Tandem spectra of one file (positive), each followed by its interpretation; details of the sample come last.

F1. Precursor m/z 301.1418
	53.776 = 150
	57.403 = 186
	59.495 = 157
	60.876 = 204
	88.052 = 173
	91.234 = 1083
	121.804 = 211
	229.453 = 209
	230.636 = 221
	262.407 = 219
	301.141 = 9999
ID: Ion formula C16H22NaO4+; adduct and structure open. Another ion of the same compound would help confirm this. Eluted at 15.6 min. Collision energy 22.5.

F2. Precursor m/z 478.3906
	88.112 = 9999 C5H14N+
ID: Ion formula C29H52NO4+; adduct and structure open. Estimated probability 0.97. Eluted at 15.4 min. Collision energy 22.5.

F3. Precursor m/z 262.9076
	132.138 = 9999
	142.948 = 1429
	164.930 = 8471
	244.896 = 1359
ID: Reads as inorganic or metal-containing ion. Estimated probability 0.80. Eluted at 15.7 min. Collision energy 22.5.

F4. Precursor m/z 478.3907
	88.112 = 9999 C5H14N+
ID: Ion formula C29H52NO4+; adduct and structure open. Estimated probability 0.97. Eluted at 15.6 min. Collision energy 22.5.

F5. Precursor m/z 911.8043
	599.501 = 68 C37H68NaO4+
	601.517 = 135
	605.553 = 247 C39H73O4+
	607.567 = 187
	627.532 = 608 C39H72NaO4+
	629.550 = 304
	633.578 = 51 C39H78NaO4+
	911.804 = 9999 C57H108NaO6+ precursor
ID: Ion C57H108NaO6+, likely [M+Na]+ of C57H108O6; structure open. Class: Glycerolipids. Estimated probability 0.87. Eluted at 15.2 min. Collision energy 22.5.

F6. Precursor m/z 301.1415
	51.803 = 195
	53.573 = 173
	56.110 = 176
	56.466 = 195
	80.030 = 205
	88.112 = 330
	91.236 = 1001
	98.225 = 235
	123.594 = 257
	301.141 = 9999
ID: Ion formula C16H22NaO4+; adduct and structure open. Another ion of the same compound would help confirm this. Eluted at 15.4 min. Collision energy 22.5.

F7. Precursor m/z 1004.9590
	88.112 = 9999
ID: Ion formula probably C64H126NO6+. Estimated probability 0.72. Eluted at 15.5 min. Collision energy 22.5.

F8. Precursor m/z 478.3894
	88.112 = 9999 C5H14N+
ID: Ion formula C29H52NO4+; adduct and structure open. Estimated probability 0.97. Eluted at 15.2 min. Collision energy 22.5.

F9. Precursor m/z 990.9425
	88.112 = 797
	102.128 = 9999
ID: Ion formula probably C63H124NO6+. Estimated probability 0.72. Eluted at 15.3 min. Collision energy 22.5.

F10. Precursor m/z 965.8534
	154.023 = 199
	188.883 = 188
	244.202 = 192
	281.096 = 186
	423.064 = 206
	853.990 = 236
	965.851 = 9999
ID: Ion formula probably C63H113O6+. This scan alone may not settle the call. Eluted at 15.4 min. Collision energy 22.5.

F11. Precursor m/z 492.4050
	102.128 = 9999 C6H16N+
ID: Ion formula probably C30H54NO4+. Estimated probability 0.75. Eluted at 15.2 min. Collision energy 22.5.

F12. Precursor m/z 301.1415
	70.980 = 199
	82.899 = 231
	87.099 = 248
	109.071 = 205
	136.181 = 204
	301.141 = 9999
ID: Ion formula C16H22NaO4+; adduct and structure open. Another ion of the same compound would help confirm this. Eluted at 15.3 min. Collision energy 22.5.

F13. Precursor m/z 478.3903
	88.112 = 9999 C5H14N+
ID: Ion formula C29H52NO4+; adduct and structure open. Estimated probability 0.97. Eluted at 15.5 min. Collision energy 22.5.

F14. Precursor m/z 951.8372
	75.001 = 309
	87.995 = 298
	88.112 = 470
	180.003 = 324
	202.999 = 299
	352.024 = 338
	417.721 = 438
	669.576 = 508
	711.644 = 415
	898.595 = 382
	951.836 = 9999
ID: Ion formula C60H112NaO6+; adduct and structure open. Another ion of the same compound would help confirm this. Eluted at 15.3 min. Collision energy 22.5.

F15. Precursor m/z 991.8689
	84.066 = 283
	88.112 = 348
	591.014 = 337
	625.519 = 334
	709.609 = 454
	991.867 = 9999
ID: Ion formula probably C65H115O6+. This scan alone may not settle the call. Eluted at 15.4 min. Collision energy 22.5.

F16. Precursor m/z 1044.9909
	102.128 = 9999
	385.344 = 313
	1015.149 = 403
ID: Ion formula probably C67H130NO6+. Estimated probability 0.56. Eluted at 15.4 min. Collision energy 22.5.

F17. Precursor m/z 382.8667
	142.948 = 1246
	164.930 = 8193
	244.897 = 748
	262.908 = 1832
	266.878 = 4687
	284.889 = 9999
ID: Reads as inorganic or metal-containing ion. Estimated probability 0.80. Eluted at 15.5 min. Collision energy 22.5.

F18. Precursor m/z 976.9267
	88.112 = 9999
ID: Ion formula probably C62H122NO6+. This scan alone may not settle the call. Estimated probability 0.72. Eluted at 15.2 min. Collision energy 22.5.

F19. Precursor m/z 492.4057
	102.128 = 9999 C6H16N+
ID: Ion formula probably C30H54NO4+. Estimated probability 0.75. Eluted at 15.4 min. Collision energy 22.5.

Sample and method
Sample origin: Homo sapiens
Mass spectrometer: Thermo Q Exactive Orbitrap
Treatment: desaturase inhibitor
Material: HepG2 cells
Strain: HepG2
Time: 24 h
Method: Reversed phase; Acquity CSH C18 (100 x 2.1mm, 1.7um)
This injection: variable: SDC_i
Title: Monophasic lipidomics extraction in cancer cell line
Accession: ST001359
